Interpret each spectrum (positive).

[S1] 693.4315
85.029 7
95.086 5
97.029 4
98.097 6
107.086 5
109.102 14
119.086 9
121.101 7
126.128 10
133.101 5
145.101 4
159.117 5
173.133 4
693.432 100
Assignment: By mass alone: 173.133 C13H17+, 159.117 C12H15+, 145.101 C11H13+, 133.101 C10H13+, 126.128 C8H16N+, 121.101 C9H13+, 119.086 C9H11+, 109.102 C8H13+, 107.086 C8H11+, 98.097 C6H12N+, 95.086 C7H11+, 85.029 C4H5O2+. Tentative formulas, best first: C37H61N2O10+ (score 0.31, explains 84%). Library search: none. Collision energy 27.5.

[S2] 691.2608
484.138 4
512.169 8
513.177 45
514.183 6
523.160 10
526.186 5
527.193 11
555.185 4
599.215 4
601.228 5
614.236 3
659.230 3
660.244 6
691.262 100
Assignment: Tentative formulas, best first: C35H39N4O11+ (score 0.25, explains 96%). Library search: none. Collision energy 27.5.

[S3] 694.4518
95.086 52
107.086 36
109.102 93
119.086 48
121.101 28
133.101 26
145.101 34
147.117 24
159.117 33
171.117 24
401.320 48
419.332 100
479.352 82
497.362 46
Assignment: Likely formula C38H60O10 ([M+NH4]+, ion C38H64NO10+). Collision energy 27.5.
Peak assignments: 95.086 C7H11+; 107.086 C8H11+; 109.102 C8H13+; 119.086 C9H11+; 121.101 C9H13+; 133.101 C10H13+; 145.101 C11H13+; 147.117 C11H15+; 159.117 C12H15+; 171.117 C13H15+; 497.362 C32H49O4+

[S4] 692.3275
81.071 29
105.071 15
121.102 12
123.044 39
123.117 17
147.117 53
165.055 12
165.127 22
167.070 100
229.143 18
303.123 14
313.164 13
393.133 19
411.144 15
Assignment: Tentative composition C35H50NO13+. Collision energy 27.5.
Peak assignments: 81.071 C6H9+; 105.071 C8H9+; 121.102 C9H13+; 123.044 C7H7O2+; 123.117 C9H15+; 147.117 C11H15+; 165.055 C9H9O3+; 165.127 C11H17O+; 167.070 C9H11O3+; 303.123 C17H19O5+; 411.144 C23H23O7+

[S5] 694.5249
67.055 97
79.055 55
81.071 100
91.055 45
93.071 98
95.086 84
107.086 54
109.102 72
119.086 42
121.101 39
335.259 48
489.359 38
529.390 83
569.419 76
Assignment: By mass alone: 121.101 C9H13+, 119.086 C9H11+, 109.102 C8H13+, 107.086 C8H11+, 95.086 C7H11+, 93.071 C7H9+, 91.055 C7H7+. Often a marker: 91.055 (benzyl or tropylium); isomers are possible. No formula scored well. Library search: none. Collision energy 27.5.

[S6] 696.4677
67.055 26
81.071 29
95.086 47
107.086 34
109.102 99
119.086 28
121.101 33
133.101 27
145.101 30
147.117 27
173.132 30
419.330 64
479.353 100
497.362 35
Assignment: By mass alone: 173.132 C13H17+, 147.117 C11H15+, 145.101 C11H13+, 133.101 C10H13+, 121.101 C9H13+, 119.086 C9H11+, 109.102 C8H13+, 107.086 C8H11+, 95.086 C7H11+. No formula scored well. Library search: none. Collision energy 27.5.

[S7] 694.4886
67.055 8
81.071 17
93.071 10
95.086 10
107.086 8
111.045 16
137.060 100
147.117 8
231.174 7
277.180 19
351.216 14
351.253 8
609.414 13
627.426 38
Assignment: Tentative composition C39H68NO9+. Collision energy 27.5.
Peak assignments: 67.055 C5H7+; 81.071 C6H9+; 93.071 C7H9+; 95.086 C7H11+; 107.086 C8H11+; 111.045 C6H7O2+; 137.060 C8H9O2+; 147.117 C11H15+; 231.174 C16H23O+; 277.180 C17H25O3+; 351.253 C21H35O4+; 609.414 C38H57O6+; 627.426 C38H59O7+

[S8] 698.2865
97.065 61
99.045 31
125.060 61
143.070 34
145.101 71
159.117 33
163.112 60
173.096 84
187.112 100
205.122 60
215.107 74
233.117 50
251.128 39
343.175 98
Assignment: Tentative formulas, best first: C29H48NO18+ (score 0.87, explains 96%). Top candidate: [M+NH4]+ of C29H44O18. Under C29H48NO18+: fragments: 343.175 C17H27O7+, 251.128 C14H19O4+, 233.117 C14H17O3+, 215.107 C14H15O2+, 205.122 C13H17O2+, 187.112 C13H15O+, 173.096 C12H13O+, 163.112 C11H15O+, 159.117 C12H15+, 145.101 C11H13+, 143.070 C7H11O3+, 125.060 C7H9O2+, 99.045 C5H7O2+, 97.065 C6H9O+. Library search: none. Collision energy 27.5.

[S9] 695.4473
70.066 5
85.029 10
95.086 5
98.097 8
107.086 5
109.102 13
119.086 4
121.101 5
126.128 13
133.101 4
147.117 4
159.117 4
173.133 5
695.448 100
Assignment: By mass alone: 173.133 C13H17+, 159.117 C12H15+, 147.117 C11H15+, 133.101 C10H13+, 126.128 C8H16N+, 121.101 C9H13+, 119.086 C9H11+, 109.102 C8H13+, 107.086 C8H11+, 98.097 C6H12N+, 95.086 C7H11+, 85.029 C4H5O2+. Tentative formulas, best first: C37H63N2O10+ (score 0.25, explains 87%). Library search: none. Collision energy 27.5.

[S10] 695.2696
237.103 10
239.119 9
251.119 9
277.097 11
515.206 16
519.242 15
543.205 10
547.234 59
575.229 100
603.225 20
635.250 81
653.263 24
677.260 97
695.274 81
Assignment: Tentative composition C37H43O13+. Collision energy 27.5.
Peak assignments: 515.206 C31H31O7+; 547.234 C32H35O8+; 575.229 C33H35O9+; 603.225 C34H35O10+; 635.250 C35H39O11+; 653.263 C35H41O12+; 677.260 C37H41O12+; 695.274 C37H43O13+ (precursor)

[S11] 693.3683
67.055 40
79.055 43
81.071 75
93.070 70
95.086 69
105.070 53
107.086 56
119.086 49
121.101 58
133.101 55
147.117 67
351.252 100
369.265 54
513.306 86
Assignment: Tentative composition C33H57O15+. Collision energy 27.5.
Peak assignments: 67.055 C5H7+; 79.055 C6H7+; 81.071 C6H9+; 93.070 C7H9+; 95.086 C7H11+; 105.070 C8H9+; 107.086 C8H11+; 119.086 C9H11+; 121.101 C9H13+; 133.101 C10H13+; 147.117 C11H15+; 351.252 C21H35O4+; 369.265 C21H37O5+; 513.306 C27H45O9+

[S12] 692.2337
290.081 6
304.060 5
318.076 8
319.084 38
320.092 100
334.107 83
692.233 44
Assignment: Tentative formulas, best first: C36H38NO13+ (score 0.61, explains 100%). Under C36H38NO13+: assigned ions: 334.107 C20H16NO4+, 320.092 C19H14NO4+, 318.076 C19H12NO4+, 304.060 C18H10NO4+, 290.081 C18H12NO3+. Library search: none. Collision energy 27.5.

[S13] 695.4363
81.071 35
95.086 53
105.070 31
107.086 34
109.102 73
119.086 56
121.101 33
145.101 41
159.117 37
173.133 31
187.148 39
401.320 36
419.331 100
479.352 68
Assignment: Likely formula C38H62O11 ([M+H]+, ion C38H63O11+). Collision energy 27.5.
Peak assignments: 81.071 C6H9+; 95.086 C7H11+; 105.070 C8H9+; 107.086 C8H11+; 109.102 C8H13+; 119.086 C9H11+; 121.101 C9H13+; 145.101 C11H13+; 159.117 C12H15+; 173.133 C13H17+; 187.148 C14H19+

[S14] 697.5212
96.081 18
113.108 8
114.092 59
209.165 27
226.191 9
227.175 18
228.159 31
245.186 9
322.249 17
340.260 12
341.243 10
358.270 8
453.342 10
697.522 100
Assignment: [M+H]+ of C36H68N6O7, probably NCCCCCC(=O)NCCCCCC(=O)NCCCCCC(=O)NCCCCCC(=O)NCCCCCC(=O)NCCCCCC(=O)O. Collision energy 27.5.
Possible structures for C36H68N6O7 [M+H]+ (probability): NCCCCCC(=O)NCCCCCC(=O)NCCCCCC(=O)NCCCCCC(=O)NCCCCCC(=O)NCCCCCC(=O)O (79%); other (21%)
Peak assignments: 96.081 C6H10N+; 113.108 C6H13N2+; 114.092 C6H12NO+ (piece *C(=O)CCCCCN); 209.165 C12H21N2O+; 226.191 C12H24N3O+; 227.175 C12H23N2O2+ (piece *C(=O)CCCCCNC(=O)CCCCCN); 228.159 C12H22NO3+ (piece *CCCCCC(=O)NCCCCCC(=O)O); 245.186 C12H25N2O3+ (piece *NCCCCCC(=O)NCCCCCC(=O)O); 322.249 C18H32N3O2+; 340.260 C18H34N3O3+ (piece *C(=O)CCCCCNC(=O)CCCCCNC(=O)CCCCCN); 341.243 C18H33N2O4+ (piece *CCCCCC(=O)NCCCCCC(=O)NCCCCCC(=O)O); 358.270 C18H36N3O4+ (piece *NCCCCCC(=O)NCCCCCC(=O)NCCCCCC(=O)O); 697.522 C36H69N6O7+ (precursor)

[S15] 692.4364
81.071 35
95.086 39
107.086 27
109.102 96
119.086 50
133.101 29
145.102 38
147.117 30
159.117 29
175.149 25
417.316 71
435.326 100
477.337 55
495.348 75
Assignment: Tentative composition C38H62NO10+. Collision energy 27.5.
Peak assignments: 81.071 C6H9+; 95.086 C7H11+; 107.086 C8H11+; 109.102 C8H13+; 119.086 C9H11+; 133.101 C10H13+; 145.102 C11H13+; 147.117 C11H15+; 159.117 C12H15+; 175.149 C13H19+; 435.326 C30H43O2+; 495.348 C32H47O4+

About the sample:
Organism listed for the study: Astragalus membranaceus
Instrument: Q Exactive
Study: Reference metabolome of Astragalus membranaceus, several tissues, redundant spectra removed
